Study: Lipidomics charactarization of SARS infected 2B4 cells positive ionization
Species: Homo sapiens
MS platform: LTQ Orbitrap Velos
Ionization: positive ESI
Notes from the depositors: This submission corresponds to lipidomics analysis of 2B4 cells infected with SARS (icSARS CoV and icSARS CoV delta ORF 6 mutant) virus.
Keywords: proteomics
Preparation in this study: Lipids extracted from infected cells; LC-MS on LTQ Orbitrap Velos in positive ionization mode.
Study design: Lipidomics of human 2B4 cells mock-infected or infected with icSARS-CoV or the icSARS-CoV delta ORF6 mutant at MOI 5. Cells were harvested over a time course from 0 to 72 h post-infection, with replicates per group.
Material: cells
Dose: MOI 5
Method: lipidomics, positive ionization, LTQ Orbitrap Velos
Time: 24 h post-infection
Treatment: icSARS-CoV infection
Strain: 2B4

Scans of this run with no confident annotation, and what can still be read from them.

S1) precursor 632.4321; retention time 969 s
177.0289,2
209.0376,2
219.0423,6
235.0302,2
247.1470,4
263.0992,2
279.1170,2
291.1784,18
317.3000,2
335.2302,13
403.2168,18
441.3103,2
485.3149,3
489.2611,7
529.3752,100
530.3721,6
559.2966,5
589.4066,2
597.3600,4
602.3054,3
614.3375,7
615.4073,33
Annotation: Tentative composition C33H62NO10+. A better scan would help confirm this.

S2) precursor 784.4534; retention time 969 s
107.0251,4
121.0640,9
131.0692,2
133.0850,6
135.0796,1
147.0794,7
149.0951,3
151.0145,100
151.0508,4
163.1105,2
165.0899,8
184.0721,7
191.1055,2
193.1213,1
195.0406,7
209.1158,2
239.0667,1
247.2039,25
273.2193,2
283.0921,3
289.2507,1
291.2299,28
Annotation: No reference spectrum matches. Formula: undetermined. Fragments with one fitting formula: 133.0850 C6H13O3+, 121.0640 C8H9O+.

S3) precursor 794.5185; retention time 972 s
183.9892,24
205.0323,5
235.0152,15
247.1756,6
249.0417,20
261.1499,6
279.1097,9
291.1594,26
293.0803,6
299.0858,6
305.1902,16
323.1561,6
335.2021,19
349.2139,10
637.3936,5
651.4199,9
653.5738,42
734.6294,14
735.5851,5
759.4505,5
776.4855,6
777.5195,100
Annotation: Composition C40H76NO14+; not identified further. A better scan would help confirm this. Confidence 0.94.

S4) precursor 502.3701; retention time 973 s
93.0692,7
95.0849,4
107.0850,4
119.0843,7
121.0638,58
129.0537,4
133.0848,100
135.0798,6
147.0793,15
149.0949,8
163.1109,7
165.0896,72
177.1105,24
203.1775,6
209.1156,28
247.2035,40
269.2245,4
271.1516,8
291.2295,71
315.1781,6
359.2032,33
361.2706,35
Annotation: Assigned ions: 165.0896 C10H13O2+, 121.0638 C8H9O+. Tentatively CCCCCCCCCc1ccc(OCCOCCOCCOCCOCCOCCO)cc1 or a related isomer (C27H48O7, [M+NH4]+). Class: Benzene and substituted derivatives. Confidence 0.51.
Possible structures for C27H48O7 [M+NH4]+ (probability): CCCCCCCCCc1ccc(OCCOCCOCCOCCOCCOCCO)cc1, p=0.37; CCCCCCC(C)(C)c1ccc(OCCOCCOCCOCCOCCOCCO)cc1, p=0.29; CCC(C)CCC(CC)c1ccc(OCCOCCOCCOCCOCCOCCO)cc1, p=0.04; none of these, p=0.30

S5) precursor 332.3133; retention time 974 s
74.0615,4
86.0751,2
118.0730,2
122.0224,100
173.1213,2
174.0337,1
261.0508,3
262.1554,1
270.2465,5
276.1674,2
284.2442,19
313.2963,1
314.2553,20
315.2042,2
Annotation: Composition C19H42NO3+; not identified further. A better scan would help confirm this.

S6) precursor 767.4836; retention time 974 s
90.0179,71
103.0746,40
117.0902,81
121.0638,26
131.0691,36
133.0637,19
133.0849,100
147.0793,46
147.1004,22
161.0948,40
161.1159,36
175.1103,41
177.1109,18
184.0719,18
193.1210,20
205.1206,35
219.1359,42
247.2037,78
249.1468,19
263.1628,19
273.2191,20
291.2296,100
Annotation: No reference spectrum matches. Formula: undetermined. Fragments with one fitting formula: 133.0849 C6H13O3+, 117.0902 C6H13O2+, 103.0746 C5H11O2+. Possible markers: 133.0849 (polyethylene glycol unit).

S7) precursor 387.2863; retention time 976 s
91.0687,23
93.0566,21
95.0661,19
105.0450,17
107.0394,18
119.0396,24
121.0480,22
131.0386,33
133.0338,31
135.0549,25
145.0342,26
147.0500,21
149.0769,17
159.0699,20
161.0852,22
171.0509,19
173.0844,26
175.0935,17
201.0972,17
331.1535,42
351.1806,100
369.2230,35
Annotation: Composition C25H39O3+; not identified further. A better scan would help confirm this. Some main peaks are unassigned, so the spectrum may be mixed.

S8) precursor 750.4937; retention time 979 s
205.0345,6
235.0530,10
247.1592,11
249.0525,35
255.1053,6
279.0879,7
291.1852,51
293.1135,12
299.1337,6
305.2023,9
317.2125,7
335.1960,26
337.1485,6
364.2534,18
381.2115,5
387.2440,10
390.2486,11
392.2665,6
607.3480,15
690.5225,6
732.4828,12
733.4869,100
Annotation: Composition C38H72NO13+; not identified further. A better scan would help confirm this. Some main peaks are unassigned, so the spectrum may be mixed.

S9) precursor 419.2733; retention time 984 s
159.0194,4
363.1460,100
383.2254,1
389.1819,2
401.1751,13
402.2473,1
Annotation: Composition C23H40NaO5+; not identified further. Another ion of the same compound would help confirm this. Some main peaks are unassigned, so the spectrum may be mixed.

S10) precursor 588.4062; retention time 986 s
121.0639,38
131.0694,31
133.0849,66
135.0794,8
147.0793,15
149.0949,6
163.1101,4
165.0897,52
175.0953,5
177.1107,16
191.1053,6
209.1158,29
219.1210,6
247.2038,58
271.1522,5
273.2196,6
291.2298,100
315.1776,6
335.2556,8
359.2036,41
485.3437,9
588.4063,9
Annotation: Fragments: 359.2036 C18H31O7+, 291.2298 C19H31O2+, 247.2038 C17H27O+, 165.0897 C10H13O2+, 131.0694 C6H11O3+, 121.0639 C8H9O+. Ion C31H58NO9+, likely [M+NH4]+ of C31H54O9; structure open. Confidence 0.78.
Possible structures for C31H54O9 [M+NH4]+ (probability): CCCCCCCCCc1ccc(OCCOCCOCCOCCOCCOCCOCCC(=O)OC)cc1, p=0.48; CCCCCCCCCc1ccc(OCCOCCOCCOCCOCCOCCOCCCC(=O)O)cc1, p=0.15; none of these, p=0.37

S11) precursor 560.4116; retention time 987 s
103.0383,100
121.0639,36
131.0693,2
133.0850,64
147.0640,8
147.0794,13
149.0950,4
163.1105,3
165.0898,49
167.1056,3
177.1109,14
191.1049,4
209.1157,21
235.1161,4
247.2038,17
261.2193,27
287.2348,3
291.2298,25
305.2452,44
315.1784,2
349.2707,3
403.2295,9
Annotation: Main product ions: 165.0898 C10H13O2+, 103.0383 C4H7O3+. Tentative composition C30H58NO8+. Confidence 0.59.
Possible structures for C30H54O8 [M+NH4]+ (probability): CCCCCCCCCCc1ccc(OCCOCCOCCOCCOCCOCCOCCO)cc1 (in silico), p=0.07; CCCCCCCC(C)(C)c1ccc(OCCOCCOCCOCCOCCOCCOCCO)cc1 (in silico), p=0.03; none of these, p=0.90

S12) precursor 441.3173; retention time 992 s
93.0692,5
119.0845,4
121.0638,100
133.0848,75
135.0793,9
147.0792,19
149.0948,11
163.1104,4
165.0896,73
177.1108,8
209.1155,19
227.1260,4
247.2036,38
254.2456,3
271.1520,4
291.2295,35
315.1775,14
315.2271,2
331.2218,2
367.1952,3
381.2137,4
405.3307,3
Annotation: Peaks explained: 291.2295 C19H31O2+, 247.2036 C17H27O+, 209.1155 C12H17O3+, 165.0896 C10H13O2+, 147.0792 C10H11O+, 121.0638 C8H9O+. Tentatively CCCCCCCCCc1ccc(OCCOCCOCCOCCOCCO)cc1 or a related isomer (C25H44O6, [M+H]+). Confidence 0.52.
Possible structures for C25H44O6 [M+H]+ (probability): CCCCCCCCCc1ccc(OCCOCCOCCOCCOCCO)cc1, p=0.11; CCCCCCC(C)(C)c1ccc(OCCOCCOCCOCCOCCO)cc1, p=0.09; CCC(C)CCC(CC)c1ccc(OCCOCCOCCOCCOCCO)cc1, p=0.04; none of these, p=0.76

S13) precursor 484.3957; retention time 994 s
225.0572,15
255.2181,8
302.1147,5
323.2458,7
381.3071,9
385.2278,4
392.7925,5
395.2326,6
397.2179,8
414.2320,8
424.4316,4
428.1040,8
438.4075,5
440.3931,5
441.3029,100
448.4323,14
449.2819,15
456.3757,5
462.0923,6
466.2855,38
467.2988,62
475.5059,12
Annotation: Tentative composition C28H54NO5+. A better scan would help confirm this. Some main peaks are unassigned, so the spectrum may be mixed.

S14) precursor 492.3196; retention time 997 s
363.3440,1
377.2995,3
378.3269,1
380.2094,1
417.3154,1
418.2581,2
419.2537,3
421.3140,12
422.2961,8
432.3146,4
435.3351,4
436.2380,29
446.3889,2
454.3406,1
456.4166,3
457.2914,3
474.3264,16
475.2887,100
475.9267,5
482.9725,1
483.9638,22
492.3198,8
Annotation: Tentative composition C28H47NO4P+. Another ion of the same compound would help confirm this.

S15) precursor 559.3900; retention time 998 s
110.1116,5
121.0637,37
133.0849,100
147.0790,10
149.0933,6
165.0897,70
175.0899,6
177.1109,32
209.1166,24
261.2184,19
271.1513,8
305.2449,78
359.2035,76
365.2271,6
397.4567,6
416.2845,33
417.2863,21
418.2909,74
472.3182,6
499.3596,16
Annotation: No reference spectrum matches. Formula: undetermined. Fragments with one fitting formula: 133.0849 C6H13O3+, 121.0637 C8H9O+. Possible markers: 133.0849 (polyethylene glycol unit).

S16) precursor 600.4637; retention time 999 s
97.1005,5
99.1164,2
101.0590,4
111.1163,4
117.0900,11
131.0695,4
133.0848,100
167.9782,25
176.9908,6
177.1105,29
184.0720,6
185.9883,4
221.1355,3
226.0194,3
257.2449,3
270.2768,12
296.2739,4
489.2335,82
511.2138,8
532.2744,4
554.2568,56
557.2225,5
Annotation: Fragments: 177.1105 C8H17O4+, 133.0848 C6H13O3+. Likely Polidocanol, CCCCCCCCCCCCOCCOCCOCCOCCOCCOCCOCCOCCOCCO or a close isomer (C30H62O10, [M+NH4]+).

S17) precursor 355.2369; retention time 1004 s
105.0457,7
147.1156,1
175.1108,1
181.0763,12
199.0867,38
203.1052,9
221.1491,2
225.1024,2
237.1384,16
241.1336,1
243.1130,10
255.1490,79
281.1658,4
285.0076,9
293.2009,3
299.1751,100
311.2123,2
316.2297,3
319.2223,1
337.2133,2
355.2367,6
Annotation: Likely calcium adduct ion: CaC18H37NO3+. Confidence 0.71.

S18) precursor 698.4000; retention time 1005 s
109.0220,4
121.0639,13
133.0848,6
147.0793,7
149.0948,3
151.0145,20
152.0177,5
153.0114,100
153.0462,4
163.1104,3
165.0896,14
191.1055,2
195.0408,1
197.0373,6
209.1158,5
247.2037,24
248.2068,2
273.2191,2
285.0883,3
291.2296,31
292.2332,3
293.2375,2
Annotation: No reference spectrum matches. Formula: undetermined. Fragments with one fitting formula: 133.0848 C6H13O3+, 121.0639 C8H9O+.

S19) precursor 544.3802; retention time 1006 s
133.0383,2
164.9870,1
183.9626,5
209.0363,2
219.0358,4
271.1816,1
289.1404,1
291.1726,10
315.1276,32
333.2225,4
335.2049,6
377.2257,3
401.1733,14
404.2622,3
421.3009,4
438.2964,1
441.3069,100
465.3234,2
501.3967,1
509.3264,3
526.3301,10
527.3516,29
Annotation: Tentative composition C29H54NO8+. A better scan would help confirm this. Confidence 0.69.

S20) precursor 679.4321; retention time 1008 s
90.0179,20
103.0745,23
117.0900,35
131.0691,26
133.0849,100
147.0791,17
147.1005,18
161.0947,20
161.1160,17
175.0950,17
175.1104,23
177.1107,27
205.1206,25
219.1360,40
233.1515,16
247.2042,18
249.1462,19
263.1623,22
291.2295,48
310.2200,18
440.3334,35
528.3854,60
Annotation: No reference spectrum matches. Ranked ion formulas (unconfirmed): C33H63N2O12+ 0.16. Fragments with one fitting formula: 133.0849 C6H13O3+, 131.0691 C6H11O3+, 117.0900 C6H13O2+. Possible markers: 133.0849 (polyethylene glycol unit).

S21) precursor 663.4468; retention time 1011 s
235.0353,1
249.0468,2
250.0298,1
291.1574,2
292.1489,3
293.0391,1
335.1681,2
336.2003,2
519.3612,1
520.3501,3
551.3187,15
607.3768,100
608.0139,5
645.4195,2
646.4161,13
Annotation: Tentative composition C42H64O4P+. A better scan would help confirm this. Some main peaks are unassigned, so the spectrum may be mixed.

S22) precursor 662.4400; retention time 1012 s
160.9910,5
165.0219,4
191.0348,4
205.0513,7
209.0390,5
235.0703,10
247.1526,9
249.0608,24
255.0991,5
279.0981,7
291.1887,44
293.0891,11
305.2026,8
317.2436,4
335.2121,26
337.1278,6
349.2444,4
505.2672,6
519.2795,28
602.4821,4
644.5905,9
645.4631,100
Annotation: Composition C34H64NO11+; not identified further. A better scan would help confirm this. Some main peaks are unassigned, so the spectrum may be mixed.
